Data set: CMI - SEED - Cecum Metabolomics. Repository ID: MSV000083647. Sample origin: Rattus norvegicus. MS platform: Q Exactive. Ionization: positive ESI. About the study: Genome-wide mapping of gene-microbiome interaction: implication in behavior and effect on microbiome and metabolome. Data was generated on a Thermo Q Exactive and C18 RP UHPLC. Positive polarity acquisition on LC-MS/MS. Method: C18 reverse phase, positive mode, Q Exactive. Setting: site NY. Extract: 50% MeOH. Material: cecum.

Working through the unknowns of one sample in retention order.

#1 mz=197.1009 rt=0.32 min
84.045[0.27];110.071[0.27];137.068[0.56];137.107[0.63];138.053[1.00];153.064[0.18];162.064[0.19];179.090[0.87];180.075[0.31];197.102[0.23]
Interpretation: Likely Arginine, NC(N)=NCCCC(N)C(=O)O (C6H14N4O2, [M+Na]+). Estimated probability 0.90.
Possible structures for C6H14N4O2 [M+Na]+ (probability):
  0.90 Arginine, NC(N)=NCCCC(N)C(=O)O
  0.10 not listed
Peak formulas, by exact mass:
  197.102 = C6H14N4NaO2+ precursor
  180.075 = C6H11N3NaO2+ (loss of NH3)
  179.090 = C6H12N4NaO+ (loss of H2O)
  153.064 = C5H10N2NaO2+ (loss of CH4N2)
  138.053 = C5H9NNaO2+ (loss of CH5N3)
  137.068 = C5H10N2NaO+ (loss of CH4N2O)
  110.071 = C5H8N3+ (loss of CH6NNaO2)
  84.045 = C4H6NO+ (loss of C2H8N3NaO)

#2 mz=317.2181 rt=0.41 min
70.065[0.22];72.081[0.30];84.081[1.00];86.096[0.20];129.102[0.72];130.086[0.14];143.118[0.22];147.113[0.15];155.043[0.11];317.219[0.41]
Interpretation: Tentatively isoleucylglycyllysine, CCC(C)C(N)C(=O)NCC(=O)NC(CCCCN)C(=O)O or a related isomer (C14H28N4O4, [M+H]+). Estimated probability 0.51.
Possible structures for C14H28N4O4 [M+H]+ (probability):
  0.15 leucylglycyllysine, CC(C)CC(N)C(=O)NCC(=O)NC(CCCCN)C(=O)O
  0.06 isoleucylglycyllysine, CCC(C)C(N)C(=O)NCC(=O)NC(CCCCN)C(=O)O
  0.79 not listed
Peak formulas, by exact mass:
  317.219 = C14H29N4O4+ precursor
  147.113 = C6H15N2O2+ (loss of C8H14N2O2)
  143.118 = C7H15N2O+ (loss of C7H14N2O3)
  130.086 = C6H12NO2+ (loss of C8H17N3O2)
  129.102 = C6H13N2O+ (loss of C8H16N2O3)
  86.096 = C5H12N+
  84.081 = C5H10N+
  72.081 = C4H10N+
  70.065 = C4H8N+

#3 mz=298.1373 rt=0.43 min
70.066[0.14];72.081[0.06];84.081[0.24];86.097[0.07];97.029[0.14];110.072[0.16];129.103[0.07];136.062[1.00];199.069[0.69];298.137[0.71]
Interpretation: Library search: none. No confident formula. Fragments with one fitting formula: 136.062 C5H6N5+, 129.103 C6H13N2O+, 97.029 C5H5O2+, 86.097 C5H12N+, 84.081 C5H10N+, 72.081 C4H10N+, 70.066 C4H8N+. Possible markers: 136.062 (protonated adenine), 84.081 (lysine or pipecolate immonium).

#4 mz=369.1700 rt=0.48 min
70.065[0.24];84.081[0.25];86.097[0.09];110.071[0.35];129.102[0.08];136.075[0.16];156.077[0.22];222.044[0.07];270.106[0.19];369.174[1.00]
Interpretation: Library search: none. No confident formula. Fragments with one fitting formula: 156.077 C6H10N3O2+, 136.075 C8H10NO+, 129.102 C6H13N2O+, 110.071 C5H8N3+, 86.097 C5H12N+, 84.081 C5H10N+, 70.065 C4H8N+. Possible markers: 136.075 (tyrosine immonium), 110.071 (histidine immonium), 86.097 (leucine or isoleucine immonium).

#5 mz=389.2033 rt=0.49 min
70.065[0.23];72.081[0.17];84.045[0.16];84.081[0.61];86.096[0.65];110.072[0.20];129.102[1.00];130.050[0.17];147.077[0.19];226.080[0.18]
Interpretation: Tentative composition C16H29N4O7+. Estimated probability 0.61.
Peak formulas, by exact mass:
  147.077 = C5H11N2O3+
  130.050 = C5H8NO3+
  129.102 = C6H13N2O+
  110.072 = C5H8N3+
  86.096 = C5H12N+
  84.081 = C5H10N+
  84.045 = C4H6NO+
  72.081 = C4H10N+
  70.065 = C4H8N+

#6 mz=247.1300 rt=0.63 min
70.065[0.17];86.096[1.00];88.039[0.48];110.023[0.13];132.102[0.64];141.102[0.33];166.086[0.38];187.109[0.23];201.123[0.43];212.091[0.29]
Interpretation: Tentatively aspartylleucine, CC(C)CC(NC(=O)C(N)CC(=O)O)C(=O)O or a related isomer (C10H18N2O5, [M+H]+). Estimated probability 0.65.
Possible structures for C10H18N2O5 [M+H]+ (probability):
  0.65 aspartylleucine, CC(C)CC(NC(=O)C(N)CC(=O)O)C(=O)O
  0.08 Asp-Ile, CCC(C)C(NC(=O)C(N)CC(=O)O)C(=O)O
  0.27 not listed
Peak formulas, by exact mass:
  212.091 = C10H14NO4+ (loss of H2O + NH3)
  201.123 = C9H17N2O3+ (loss of CH2O2)
  187.109 = C8H15N2O3+ (loss of C2H4O2)
  166.086 = C9H12NO2+ (loss of CH7NO3)
  141.102 = C7H13N2O+ (loss of C3H6O4)
  132.102 = C6H14NO2+ (loss of C4H5NO3)
  110.023 = C5H4NO2+ (loss of C5H15NO3)
  88.039 = C3H6NO2+ (loss of C7H13NO3)
  86.096 = C5H12N+ (loss of C5H7NO5)
  70.065 = C4H8N+ (loss of C6H11NO5)

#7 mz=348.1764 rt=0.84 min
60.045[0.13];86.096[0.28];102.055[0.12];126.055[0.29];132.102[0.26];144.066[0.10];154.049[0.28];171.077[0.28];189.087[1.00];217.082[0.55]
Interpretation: Tentatively Ser-Glu-Ile, CCC(C)C(NC(=O)C(CCC(=O)O)NC(=O)C(N)CO)C(=O)O or a related isomer (C14H25N3O7, [M+H]+). Estimated probability 0.52.
Possible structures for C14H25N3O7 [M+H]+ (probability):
  0.24 Ser-Glu-Leu, CC(C)CC(NC(=O)C(CCC(=O)O)NC(=O)C(N)CO)C(=O)O
  0.07 Ser-Glu-Ile, CCC(C)C(NC(=O)C(CCC(=O)O)NC(=O)C(N)CO)C(=O)O
  0.69 not listed
Peak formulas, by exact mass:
  217.082 = C8H13N2O5+ (loss of C6H13NO2)
  189.087 = C7H13N2O4+ (loss of C7H13NO3)
  171.077 = C7H11N2O3+ (loss of C7H15NO4)
  154.049 = C7H8NO3+ (loss of C7H18N2O4)
  144.066 = C6H10NO3+
  132.102 = C6H14NO2+
  126.055 = C6H8NO2+
  102.055 = C4H8NO2+
  86.096 = C5H12N+
  60.045 = C2H6NO+

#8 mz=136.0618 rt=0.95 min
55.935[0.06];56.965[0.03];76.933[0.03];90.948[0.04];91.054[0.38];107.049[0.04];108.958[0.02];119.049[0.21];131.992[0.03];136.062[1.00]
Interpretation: Composition C5H6N5+; not identified further.
